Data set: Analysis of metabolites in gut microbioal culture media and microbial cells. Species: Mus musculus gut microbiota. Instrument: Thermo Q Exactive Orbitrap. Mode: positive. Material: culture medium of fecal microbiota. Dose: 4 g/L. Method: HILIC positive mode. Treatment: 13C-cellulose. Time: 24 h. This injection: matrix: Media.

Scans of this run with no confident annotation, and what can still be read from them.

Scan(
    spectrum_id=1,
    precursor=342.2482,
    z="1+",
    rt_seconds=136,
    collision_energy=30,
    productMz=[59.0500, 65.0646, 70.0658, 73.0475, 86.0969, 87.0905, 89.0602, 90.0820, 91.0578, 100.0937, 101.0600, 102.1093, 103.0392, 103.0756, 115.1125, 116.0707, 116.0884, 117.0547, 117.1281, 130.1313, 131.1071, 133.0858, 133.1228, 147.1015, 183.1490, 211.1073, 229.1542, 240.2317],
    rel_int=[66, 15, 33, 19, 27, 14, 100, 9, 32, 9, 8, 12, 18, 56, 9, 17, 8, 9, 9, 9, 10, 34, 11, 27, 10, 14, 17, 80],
    assignment=["C3H7O+", "", "", "", "", "", "C4H9O2+", "", "", "", "C5H9O2+", "", "C4H7O3+", "C5H11O2+", "C7H15O+", "", "", "C5H9O3+", "C7H17O+", "", "C7H15O2+", "C6H13O3+", "C7H17O2+", "C7H15O3+", "", "", "", ""]
)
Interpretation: Tentative composition C15H36NO7+. This spectrum alone may not be enough to confirm it. The spectrum may be mixed.

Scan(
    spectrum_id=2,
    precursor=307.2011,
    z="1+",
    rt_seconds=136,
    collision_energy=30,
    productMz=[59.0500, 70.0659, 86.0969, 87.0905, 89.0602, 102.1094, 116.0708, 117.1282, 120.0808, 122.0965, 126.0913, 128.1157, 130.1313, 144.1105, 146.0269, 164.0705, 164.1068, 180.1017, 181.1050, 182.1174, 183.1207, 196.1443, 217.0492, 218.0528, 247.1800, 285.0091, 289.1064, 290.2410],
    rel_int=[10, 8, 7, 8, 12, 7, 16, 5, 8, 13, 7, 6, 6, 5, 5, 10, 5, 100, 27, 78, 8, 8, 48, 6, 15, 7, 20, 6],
    assignment=["C3H7O+", "C4H8N+", "C5H12N+", "", "", "", "C5H10NO2+", "C7H17O+", "C8H10N+", "C8H12N+", "C7H12NO+", "", "", "", "", "C9H10NO2+", "C10H14NO+", "C10H14NO2+", "", "C10H16NO2+", "", "", "", "", "C15H23N2O+ (loss of C2H4O2)", "", "", ""]
)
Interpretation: Likely formula C17H26N2O3 ([M+H]+, ion C17H27N2O3+). This scan alone may not settle the call.

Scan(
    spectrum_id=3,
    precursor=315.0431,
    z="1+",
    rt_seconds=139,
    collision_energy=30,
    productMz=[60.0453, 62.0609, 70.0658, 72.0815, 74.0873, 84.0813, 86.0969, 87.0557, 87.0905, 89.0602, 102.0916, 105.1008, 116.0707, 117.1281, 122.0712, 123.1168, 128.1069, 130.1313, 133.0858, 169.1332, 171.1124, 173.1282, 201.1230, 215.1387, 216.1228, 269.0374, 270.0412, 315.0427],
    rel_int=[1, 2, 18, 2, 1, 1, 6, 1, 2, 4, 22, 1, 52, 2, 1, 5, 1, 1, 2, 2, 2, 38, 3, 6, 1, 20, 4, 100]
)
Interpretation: Mass differences fit CH2O2 to 269.0374. Low-mass fragments fit 102.0916 C5H12NO+, 89.0602 C4H9O2+, 86.0969 C5H12N+, 70.0658 C4H8N+. Formula: undetermined. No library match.

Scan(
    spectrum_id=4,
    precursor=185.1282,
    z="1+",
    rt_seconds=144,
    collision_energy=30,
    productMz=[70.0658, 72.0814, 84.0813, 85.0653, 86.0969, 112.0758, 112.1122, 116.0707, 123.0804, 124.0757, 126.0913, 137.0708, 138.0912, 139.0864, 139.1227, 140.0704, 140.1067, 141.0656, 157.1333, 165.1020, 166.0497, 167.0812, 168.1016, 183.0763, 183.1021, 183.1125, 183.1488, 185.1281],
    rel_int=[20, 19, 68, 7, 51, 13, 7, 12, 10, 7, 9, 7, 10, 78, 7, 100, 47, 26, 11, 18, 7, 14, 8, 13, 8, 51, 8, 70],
    assignment=["C4H8N+", "C4H10N+", "C5H10N+", "C5H9O+", "C5H12N+ (loss of C4H5NO2)", "C6H10NO+ (loss of C3H7NO)", "C7H14N+ (loss of C2H3NO2)", "C5H10NO2+ (loss of C4H7N)", "C8H11O+ (loss of CH6N2O)", "C7H10NO+ (loss of C2H7NO)", "C7H12NO+ (loss of C2H5NO)", "C7H9N2O+ (loss of C2H8O)", "C8H12NO+ (loss of CH5NO)", "C7H11N2O+ (loss of C2H6O)", "C8H15N2+ (loss of CH2O2)", "C7H10NO2+ (loss of C2H7N)", "C8H14NO+ (loss of CH3NO)", "C6H9N2O2+ (loss of C3H8)", "C8H17N2O+ (loss of CO)", "", "", "", "C9H14NO2+ (loss of NH3)", "", "", "", "", "C9H17N2O2+ (precursor)"]
)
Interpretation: Likely formula C9H16N2O2 ([M+H]+, ion C9H17N2O2+). The spectrum may be mixed.

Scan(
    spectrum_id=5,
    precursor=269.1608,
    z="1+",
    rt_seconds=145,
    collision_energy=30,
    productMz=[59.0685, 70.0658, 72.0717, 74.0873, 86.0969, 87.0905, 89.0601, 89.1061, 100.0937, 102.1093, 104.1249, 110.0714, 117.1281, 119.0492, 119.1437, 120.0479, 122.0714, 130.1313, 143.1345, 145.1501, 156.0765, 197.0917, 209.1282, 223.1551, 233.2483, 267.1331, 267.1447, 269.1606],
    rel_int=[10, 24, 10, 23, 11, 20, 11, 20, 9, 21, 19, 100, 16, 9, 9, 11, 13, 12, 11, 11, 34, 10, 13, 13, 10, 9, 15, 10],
    assignment=["", "C4H8N+", "", "", "C5H12N+", "", "", "", "", "", "", "C5H8N3+", "C7H17O+", "C8H7O+", "", "", "C6H8N3+", "", "", "", "C6H10N3O2+", "C9H13N2O3+ (loss of C3H8N2)", "C11H17N2O2+ (loss of CH4N2O)", "C11H19N4O+ (loss of CH2O2)", "", "", "", "C12H21N4O3+ (precursor)"]
)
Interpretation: Tentative composition C12H21N4O3+. Likely class: Carboxylic acids and derivatives. The spectrum may be mixed.

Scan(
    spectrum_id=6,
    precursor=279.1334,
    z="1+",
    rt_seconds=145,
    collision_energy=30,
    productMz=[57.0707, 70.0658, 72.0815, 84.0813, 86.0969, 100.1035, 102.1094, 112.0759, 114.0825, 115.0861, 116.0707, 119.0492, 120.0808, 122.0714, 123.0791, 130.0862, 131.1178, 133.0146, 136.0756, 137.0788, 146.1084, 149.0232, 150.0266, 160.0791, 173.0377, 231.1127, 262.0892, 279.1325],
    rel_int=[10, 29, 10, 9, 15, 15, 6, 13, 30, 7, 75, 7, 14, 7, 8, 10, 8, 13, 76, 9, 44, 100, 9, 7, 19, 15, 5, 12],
    assignment=["C4H9+", "C4H8N+", "C4H10N+", "C5H10N+", "C5H12N+", "", "", "C6H10NO+", "", "", "C5H10NO2+", "C8H7O+", "C8H10N+", "", "", "C6H12NO2+", "C6H15N2O+", "", "C8H10NO+", "", "C11H14+•", "C8H5O3+", "", "", "", "C13H15N2O2+ (loss of CH4O2)", "", ""]
)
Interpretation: [M+H]+ of C14H18N2O4; a weak lead is tyrosyl-proline, NC(Cc1ccc(O)cc1)C(=O)N1CCCC1C(=O)O or something close to it. Likely class: Carboxylic acids and derivatives.
Chance of each structure for C14H18N2O4 [M+H]+: tyrosyl-proline, NC(Cc1ccc(O)cc1)C(=O)N1CCCC1C(=O)O: 31%; not listed: 69%

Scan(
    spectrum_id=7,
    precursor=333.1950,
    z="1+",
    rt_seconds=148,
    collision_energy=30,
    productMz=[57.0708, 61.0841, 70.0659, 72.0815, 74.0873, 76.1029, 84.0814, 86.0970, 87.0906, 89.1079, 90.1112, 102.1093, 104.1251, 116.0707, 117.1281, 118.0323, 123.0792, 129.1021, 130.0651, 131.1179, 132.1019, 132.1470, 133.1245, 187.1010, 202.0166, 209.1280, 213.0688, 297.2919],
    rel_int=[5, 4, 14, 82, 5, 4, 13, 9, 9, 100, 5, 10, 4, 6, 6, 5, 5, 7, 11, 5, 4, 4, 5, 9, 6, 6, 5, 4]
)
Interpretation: Low-mass fragments fit 130.0651 C9H8N+, 117.1281 C7H17O+, 116.0707 C5H10NO2+, 89.1079 C4H13N2+, 86.0970 C5H12N+, 84.0814 C5H10N+, 72.0815 C4H10N+, 70.0659 C4H8N+. Candidate ion formulas, none certain: C14H29N4O3S+ (78% of fragment height); C22H25N2O+ (59% of fragment height). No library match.

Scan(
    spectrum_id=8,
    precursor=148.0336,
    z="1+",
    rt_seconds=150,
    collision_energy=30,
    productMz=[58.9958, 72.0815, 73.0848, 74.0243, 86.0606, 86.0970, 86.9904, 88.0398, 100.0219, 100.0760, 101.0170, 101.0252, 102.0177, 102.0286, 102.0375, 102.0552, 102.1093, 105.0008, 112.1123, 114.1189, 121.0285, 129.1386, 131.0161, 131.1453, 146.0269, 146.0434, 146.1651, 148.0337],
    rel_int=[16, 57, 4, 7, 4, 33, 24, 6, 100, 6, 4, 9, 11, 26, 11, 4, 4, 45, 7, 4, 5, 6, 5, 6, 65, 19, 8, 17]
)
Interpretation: Tentative composition C5H8NO2S+. The selected precursor is its M+2 isotope peak. The spectrum may be mixed.

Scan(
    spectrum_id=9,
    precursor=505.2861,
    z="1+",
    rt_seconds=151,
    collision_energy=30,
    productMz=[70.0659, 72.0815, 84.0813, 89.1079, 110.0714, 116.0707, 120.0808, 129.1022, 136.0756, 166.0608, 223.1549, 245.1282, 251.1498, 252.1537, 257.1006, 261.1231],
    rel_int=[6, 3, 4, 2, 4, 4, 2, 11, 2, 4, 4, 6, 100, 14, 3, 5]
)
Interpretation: Low-mass fragments fit 129.1022 C6H13N2O+, 70.0659 C4H8N+. Candidate ion formulas, none certain: C22H41N4O9+ (89% of fragment height). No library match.

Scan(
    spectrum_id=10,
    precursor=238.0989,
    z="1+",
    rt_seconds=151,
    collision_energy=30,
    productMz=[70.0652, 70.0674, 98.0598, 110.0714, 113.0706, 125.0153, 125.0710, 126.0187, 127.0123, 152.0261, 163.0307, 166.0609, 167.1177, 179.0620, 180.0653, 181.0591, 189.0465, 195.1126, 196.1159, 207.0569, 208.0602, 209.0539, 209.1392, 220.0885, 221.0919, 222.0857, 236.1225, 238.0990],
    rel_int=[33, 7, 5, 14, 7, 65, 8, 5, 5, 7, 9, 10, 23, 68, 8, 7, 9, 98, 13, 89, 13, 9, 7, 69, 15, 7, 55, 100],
    assignment=["C4H8N+", "", "C5H8NO+", "", "", "C7H6Cl+ chlorobenzyl", "", "", "", "C8H7ClN+ (loss of C5H10O)", "C10H8Cl+ (loss of C3H9NO)", "", "", "C11H12Cl+ (loss of C2H5NO)", "", "", "C12H10Cl+ (loss of CH7NO)", "", "", "C12H12ClO+ (loss of CH5N)", "", "", "", "C13H15ClN+ (loss of H2O)", "", "", "", "C13H17ClNO+ (precursor)"]
)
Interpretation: Ketamine, CNC1(c2ccccc2Cl)CCCCC1=O; C13H16ClNO, [M+H]+. No standard was run. Likely class: Benzene and substituted derivatives.
Chance of each structure for C13H16ClNO [M+H]+: Ketamine, CNC1(c2ccccc2Cl)CCCCC1=O: 93%; not listed: 7%

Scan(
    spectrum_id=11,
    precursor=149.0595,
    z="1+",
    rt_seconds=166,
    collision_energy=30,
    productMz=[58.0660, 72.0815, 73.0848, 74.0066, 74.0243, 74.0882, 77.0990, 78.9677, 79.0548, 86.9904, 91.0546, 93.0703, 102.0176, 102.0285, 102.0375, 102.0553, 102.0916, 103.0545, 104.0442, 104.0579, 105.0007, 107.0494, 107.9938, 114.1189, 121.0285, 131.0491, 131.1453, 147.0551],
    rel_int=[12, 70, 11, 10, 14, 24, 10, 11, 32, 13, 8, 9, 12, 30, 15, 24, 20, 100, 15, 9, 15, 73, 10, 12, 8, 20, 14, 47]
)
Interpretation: The ion is C9H9O2+.

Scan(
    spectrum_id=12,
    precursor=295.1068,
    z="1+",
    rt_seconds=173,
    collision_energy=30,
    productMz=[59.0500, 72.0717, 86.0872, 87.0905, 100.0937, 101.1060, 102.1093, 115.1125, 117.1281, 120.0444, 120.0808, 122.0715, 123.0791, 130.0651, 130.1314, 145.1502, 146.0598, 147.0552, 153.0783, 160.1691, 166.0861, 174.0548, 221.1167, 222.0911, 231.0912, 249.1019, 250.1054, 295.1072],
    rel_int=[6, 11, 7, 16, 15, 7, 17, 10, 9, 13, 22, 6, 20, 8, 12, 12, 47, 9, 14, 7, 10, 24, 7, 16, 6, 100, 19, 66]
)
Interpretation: Mass differences fit CH2O2 to 249.1019. Candidate ion formulas, none certain: C17H15N2O3+ (60% of fragment height). The first would be C17H14N2O3 as [M+H]+. Assuming C17H15N2O3+: peaks explained: 249.1019 C16H13N2O+, 231.0912 C16H11N2+, 222.0911 C15H12NO+, 174.0548 C10H8NO2+, 147.0552 C8H7N2O+, 146.0598 C9H8NO+, 130.0651 C9H8N+, 120.0808 C8H10N+, 120.0444 C7H6NO+, 59.0500 C3H7O+. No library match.

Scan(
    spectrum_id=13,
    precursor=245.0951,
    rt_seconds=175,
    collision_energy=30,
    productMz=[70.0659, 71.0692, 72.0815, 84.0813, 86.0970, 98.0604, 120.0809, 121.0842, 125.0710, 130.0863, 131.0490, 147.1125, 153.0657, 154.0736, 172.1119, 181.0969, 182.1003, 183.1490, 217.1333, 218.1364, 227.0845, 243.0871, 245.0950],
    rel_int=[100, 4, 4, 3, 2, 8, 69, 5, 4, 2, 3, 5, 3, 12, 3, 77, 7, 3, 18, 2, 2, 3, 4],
    assignment=["C4H8N+", "", "C4H10N+", "", "", "C5H8NO+", "C8H10N+", "", "C6H9N2O+", "", "", "C6H15N2O2+ (loss of C4H2OS)", "", "C7H10N2O2+•", "", "C9H13N2O2+ (loss of CH4OS)", "", "", "", "", "", "", "C10H17N2O3S+ (precursor)"]
)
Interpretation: [M+H]+ of C10H16N2O3S; a weak lead is Cyclo(L-Pro-OMet), C[S+]([O-])CCC1NC(=O)C2CCCN2C1=O or something close to it. Likely class: Carboxylic acids and derivatives. The spectrum may be mixed.
Chance of each structure for C10H16N2O3S [M+H]+: Cyclo(L-Pro-OMet), C[S+]([O-])CCC1NC(=O)C2CCCN2C1=O: 54%; not listed: 46%

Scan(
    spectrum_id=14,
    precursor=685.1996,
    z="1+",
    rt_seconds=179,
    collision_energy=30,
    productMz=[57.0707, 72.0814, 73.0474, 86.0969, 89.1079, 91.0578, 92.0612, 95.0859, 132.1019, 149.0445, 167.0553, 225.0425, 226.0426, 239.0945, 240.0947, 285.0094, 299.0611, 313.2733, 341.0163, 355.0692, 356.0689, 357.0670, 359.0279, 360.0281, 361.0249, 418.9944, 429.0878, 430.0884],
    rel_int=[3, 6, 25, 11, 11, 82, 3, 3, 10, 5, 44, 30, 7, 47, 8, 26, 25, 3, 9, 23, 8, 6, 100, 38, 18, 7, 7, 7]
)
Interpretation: Low-mass fragments fit 132.1019 C6H14NO2+, 89.1079 C4H13N2+, 86.0969 C5H12N+, 72.0814 C4H10N+. Formula: undetermined. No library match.

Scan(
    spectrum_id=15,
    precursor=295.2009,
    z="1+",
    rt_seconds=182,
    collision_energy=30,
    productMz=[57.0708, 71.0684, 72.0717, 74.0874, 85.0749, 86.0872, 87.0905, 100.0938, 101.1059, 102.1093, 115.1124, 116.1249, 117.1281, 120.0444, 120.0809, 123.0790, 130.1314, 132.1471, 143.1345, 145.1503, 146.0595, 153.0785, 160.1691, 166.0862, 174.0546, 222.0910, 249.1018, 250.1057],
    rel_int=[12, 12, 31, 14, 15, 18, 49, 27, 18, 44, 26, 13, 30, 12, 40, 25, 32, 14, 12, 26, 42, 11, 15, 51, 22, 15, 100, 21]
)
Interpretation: Low-mass fragments fit 160.1691 C9H22NO+, 120.0809 C8H10N+, 117.1281 C7H17O+, 115.1124 C7H15O+. Formula: undetermined. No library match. The spectrum may be mixed.

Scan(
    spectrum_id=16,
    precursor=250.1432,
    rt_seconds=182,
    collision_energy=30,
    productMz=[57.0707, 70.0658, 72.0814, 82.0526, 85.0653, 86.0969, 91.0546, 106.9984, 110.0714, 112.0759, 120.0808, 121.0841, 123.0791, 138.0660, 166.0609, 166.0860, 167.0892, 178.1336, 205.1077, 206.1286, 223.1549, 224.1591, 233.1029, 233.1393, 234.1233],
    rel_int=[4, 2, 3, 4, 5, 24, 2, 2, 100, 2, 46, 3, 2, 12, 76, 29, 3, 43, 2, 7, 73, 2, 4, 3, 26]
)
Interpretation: Low-mass fragments fit 120.0808 C8H10N+, 86.0969 C5H12N+, 85.0653 C5H9O+. Formula: undetermined. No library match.

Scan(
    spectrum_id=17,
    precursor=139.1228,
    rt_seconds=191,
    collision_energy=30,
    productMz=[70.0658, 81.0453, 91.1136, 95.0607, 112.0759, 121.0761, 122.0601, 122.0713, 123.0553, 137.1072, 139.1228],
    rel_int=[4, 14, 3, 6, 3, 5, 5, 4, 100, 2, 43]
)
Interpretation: Tentative composition C8H15N2+. This spectrum alone may not be enough to confirm it.

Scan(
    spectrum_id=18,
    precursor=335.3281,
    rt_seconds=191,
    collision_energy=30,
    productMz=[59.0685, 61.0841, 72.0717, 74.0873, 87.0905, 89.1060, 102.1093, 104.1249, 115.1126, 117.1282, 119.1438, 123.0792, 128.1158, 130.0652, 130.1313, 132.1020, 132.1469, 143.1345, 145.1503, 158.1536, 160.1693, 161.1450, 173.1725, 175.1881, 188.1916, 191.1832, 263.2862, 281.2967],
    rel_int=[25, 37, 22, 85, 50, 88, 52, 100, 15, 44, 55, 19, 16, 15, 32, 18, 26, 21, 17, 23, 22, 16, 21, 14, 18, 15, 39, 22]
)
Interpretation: Mass differences fit 3 H2O to 281.2967. Low-mass fragments fit 160.1693 C9H22NO+, 132.1020 C6H14NO2+, 130.0652 C9H8N+, 117.1282 C7H17O+, 115.1126 C7H15O+. Formula: undetermined. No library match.

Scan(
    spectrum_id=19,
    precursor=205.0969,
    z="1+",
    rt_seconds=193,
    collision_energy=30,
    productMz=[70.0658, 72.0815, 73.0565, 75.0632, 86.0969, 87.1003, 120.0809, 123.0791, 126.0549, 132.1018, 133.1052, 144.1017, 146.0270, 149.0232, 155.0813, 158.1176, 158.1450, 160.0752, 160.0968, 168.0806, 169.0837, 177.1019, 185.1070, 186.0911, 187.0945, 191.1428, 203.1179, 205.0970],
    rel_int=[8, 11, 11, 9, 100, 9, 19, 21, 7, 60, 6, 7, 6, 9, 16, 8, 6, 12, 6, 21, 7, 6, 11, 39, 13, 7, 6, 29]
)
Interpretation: Tentative composition C11H13N2O2+.
